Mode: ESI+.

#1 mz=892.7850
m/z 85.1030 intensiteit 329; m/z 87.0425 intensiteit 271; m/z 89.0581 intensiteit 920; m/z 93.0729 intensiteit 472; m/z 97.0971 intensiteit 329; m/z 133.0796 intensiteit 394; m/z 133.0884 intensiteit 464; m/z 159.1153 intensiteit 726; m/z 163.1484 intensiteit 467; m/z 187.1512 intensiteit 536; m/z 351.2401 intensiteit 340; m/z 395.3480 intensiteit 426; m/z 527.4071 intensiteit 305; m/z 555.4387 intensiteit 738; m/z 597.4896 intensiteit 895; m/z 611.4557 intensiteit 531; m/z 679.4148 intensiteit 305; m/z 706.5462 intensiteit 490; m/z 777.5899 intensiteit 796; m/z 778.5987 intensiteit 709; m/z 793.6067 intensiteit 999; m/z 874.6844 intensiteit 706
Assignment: By mass alone: 163.1484 C12H19+. tR 7.1 min.

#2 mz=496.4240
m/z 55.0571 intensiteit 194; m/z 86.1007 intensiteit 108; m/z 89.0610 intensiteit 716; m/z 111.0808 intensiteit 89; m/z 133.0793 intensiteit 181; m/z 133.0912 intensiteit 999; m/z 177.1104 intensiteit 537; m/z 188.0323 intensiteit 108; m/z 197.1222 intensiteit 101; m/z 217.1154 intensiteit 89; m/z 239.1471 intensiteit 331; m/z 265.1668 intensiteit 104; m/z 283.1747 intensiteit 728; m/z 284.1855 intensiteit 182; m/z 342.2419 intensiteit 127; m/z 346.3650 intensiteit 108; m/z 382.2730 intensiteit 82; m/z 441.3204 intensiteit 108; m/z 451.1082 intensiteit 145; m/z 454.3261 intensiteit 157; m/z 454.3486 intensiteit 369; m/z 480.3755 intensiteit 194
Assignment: Tentative composition C26H58NO7+. A better scan would help confirm this. tR 7.1 min.

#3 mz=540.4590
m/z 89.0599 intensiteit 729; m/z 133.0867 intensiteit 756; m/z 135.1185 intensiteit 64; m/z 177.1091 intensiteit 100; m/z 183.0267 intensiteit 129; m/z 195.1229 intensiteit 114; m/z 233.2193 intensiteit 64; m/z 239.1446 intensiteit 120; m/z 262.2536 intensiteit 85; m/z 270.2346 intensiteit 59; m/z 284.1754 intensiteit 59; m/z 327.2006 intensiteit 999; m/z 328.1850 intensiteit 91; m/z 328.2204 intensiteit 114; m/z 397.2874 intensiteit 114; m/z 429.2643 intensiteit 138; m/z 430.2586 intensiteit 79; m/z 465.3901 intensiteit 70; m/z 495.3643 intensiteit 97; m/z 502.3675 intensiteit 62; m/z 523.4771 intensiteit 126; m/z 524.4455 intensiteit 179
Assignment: By mass alone: 133.0867 C6H13O3+, 89.0599 C4H9O2+. tR 7.1 min.

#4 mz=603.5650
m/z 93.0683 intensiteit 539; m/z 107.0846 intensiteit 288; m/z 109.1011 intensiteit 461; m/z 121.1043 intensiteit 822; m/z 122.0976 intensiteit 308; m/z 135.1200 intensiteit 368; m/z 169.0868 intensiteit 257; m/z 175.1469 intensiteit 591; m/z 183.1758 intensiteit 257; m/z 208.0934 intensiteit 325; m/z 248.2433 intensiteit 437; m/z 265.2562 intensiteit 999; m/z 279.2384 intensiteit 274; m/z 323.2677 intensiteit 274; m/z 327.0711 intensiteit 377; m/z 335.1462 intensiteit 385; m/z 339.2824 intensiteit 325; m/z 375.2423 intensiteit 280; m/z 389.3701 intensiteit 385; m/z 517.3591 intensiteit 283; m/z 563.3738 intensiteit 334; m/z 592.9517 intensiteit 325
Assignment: By mass alone: 169.0868 C9H13O3+, 109.1011 C8H13+. tR 7.2 min.

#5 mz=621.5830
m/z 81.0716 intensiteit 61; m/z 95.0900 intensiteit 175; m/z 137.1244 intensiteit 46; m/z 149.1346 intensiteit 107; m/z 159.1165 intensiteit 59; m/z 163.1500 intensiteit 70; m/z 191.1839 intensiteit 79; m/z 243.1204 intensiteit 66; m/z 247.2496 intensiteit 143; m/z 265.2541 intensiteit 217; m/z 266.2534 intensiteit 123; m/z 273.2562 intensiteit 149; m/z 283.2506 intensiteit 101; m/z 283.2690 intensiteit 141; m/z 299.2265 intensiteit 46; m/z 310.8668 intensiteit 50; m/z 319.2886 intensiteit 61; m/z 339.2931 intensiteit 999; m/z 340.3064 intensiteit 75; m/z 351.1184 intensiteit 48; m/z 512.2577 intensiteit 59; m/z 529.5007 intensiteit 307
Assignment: Tentative composition C40H77O4+. Much of the strong signal is not assigned to this ion. tR 7.2 min.

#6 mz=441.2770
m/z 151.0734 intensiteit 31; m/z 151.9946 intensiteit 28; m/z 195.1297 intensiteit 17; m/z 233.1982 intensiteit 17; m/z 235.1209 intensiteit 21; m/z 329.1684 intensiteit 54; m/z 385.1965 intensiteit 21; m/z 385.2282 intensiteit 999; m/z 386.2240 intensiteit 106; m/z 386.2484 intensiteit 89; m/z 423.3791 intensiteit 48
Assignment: [M+H]+ of C27H32N6; best candidate, uncertain: CCN1CCN(Cc2ccc(-c3cc4c(=NC(C)c5ccccc5)nc[nH]c4[nH]3)cc2)CC1. tR 7.3 min.
Fragment ions: 386.2240 C23H26N6+• | 385.2282 C24H27N5+•

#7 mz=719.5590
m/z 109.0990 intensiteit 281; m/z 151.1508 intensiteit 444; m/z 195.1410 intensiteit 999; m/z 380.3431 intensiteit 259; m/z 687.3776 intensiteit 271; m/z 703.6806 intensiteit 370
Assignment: Tentative composition C40H80O8P+. tR 7.3 min.

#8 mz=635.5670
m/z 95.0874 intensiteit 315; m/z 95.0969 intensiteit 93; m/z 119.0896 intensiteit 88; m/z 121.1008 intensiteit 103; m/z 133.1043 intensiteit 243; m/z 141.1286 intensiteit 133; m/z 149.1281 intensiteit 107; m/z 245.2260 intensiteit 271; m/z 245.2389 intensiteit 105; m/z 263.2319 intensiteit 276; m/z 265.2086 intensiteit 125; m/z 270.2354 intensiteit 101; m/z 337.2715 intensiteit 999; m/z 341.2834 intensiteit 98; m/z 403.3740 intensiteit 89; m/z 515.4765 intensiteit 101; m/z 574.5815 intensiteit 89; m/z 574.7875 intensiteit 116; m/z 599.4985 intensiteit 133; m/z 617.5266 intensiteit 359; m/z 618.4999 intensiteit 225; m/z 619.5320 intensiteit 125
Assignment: By mass alone: 149.1281 C6H17N2O2+, 121.1008 C9H13+. tR 7.4 min.

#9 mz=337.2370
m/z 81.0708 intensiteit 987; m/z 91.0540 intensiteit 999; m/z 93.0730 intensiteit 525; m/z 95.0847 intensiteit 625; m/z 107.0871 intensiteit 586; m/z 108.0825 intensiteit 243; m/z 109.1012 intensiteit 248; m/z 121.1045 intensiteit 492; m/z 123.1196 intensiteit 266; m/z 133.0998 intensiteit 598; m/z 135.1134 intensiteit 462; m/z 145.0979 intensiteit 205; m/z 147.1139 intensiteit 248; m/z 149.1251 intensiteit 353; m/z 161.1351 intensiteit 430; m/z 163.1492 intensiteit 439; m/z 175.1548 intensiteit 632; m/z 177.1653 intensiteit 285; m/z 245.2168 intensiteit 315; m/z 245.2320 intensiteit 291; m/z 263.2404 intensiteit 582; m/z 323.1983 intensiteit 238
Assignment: Tentative composition C20H33O4+. tR 7.4 min.

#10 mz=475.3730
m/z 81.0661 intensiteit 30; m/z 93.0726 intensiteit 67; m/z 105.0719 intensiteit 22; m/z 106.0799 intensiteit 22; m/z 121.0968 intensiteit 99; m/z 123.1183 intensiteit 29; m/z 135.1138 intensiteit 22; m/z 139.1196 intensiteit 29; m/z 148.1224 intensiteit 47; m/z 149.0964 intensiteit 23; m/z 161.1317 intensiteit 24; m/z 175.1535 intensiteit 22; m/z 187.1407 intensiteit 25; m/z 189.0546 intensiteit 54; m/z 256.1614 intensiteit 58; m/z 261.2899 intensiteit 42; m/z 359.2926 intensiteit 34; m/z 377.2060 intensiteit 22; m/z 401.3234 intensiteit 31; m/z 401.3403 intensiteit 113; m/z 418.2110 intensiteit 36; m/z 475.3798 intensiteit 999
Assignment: By mass alone: 149.0964 C10H13O+, 121.0968 C4H13N2O2+. tR 7.5 min.

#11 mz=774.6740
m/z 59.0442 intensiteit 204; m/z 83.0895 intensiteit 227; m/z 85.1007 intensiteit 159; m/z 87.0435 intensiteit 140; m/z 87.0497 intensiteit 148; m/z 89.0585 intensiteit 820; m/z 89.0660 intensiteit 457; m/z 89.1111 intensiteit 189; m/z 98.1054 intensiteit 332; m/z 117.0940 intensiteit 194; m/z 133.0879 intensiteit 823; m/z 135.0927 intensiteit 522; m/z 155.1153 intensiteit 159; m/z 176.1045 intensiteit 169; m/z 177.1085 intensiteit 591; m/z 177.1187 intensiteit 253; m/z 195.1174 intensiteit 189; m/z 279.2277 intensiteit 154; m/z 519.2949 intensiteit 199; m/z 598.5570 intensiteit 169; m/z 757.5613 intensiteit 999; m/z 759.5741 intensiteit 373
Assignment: By mass alone: 87.0435 C4H7O2+, 85.1007 C6H13+. tR 7.5 min.

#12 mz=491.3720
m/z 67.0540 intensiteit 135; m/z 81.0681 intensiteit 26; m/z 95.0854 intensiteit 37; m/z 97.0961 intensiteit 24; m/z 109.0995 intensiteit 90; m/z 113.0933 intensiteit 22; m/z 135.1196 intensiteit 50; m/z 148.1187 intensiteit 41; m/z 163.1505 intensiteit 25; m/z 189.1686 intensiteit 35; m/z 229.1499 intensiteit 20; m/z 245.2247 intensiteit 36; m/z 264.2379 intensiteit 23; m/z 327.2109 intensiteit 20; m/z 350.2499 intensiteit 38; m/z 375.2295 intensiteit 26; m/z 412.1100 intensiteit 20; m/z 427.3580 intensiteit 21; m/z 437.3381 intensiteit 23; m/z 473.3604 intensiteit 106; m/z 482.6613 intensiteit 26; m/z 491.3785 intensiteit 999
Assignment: Neutral losses: H2O to 473.3604. By mass alone: 95.0854 C7H11+, 67.0540 C5H7+. tR 7.5 min.

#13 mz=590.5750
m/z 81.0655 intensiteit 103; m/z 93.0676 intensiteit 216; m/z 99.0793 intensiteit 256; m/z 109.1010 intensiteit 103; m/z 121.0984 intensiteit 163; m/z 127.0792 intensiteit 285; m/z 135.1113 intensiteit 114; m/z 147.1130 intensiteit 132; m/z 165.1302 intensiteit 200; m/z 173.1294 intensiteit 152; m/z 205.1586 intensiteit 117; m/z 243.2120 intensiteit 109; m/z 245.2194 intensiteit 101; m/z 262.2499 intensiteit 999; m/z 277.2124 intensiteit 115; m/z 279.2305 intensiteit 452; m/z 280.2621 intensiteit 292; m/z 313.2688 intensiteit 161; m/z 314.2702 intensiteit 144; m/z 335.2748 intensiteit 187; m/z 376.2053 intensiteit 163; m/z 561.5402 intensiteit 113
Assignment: By mass alone: 147.1130 C6H15N2O2+, 109.1010 C8H13+. tR 7.5 min.

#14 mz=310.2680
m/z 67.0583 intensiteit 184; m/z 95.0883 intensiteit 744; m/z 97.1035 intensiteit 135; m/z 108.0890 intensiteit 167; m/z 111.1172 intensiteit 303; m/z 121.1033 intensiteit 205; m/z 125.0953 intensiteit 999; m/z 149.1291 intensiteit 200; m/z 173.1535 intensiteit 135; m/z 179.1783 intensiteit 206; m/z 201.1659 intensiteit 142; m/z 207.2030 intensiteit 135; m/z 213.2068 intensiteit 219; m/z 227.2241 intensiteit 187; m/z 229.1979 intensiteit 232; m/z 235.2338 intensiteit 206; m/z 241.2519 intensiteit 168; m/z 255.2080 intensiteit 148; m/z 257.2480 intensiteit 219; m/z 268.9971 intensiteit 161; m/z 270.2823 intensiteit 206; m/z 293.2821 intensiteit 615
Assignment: No annotation. tR 7.6 min.

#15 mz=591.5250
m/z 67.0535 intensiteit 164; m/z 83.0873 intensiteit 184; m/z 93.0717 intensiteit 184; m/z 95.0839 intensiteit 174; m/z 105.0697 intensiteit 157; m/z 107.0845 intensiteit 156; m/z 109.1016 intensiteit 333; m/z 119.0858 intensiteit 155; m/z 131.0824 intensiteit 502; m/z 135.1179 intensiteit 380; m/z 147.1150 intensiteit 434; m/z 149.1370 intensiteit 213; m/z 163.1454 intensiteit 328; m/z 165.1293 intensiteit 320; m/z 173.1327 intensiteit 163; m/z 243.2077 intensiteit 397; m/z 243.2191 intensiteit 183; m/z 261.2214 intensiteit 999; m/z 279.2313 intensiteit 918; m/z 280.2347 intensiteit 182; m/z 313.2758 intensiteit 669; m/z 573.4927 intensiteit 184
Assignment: By mass alone: 173.1327 C13H17+, 119.0858 C9H11+, 109.1016 C8H13+, 105.0697 C8H9+. tR 7.6 min.

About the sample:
Organism: Lecanicillium psalliotae
Acquired on: Xevo TQ MS
Sample metadata: medium: white rice; strain: H35
Title: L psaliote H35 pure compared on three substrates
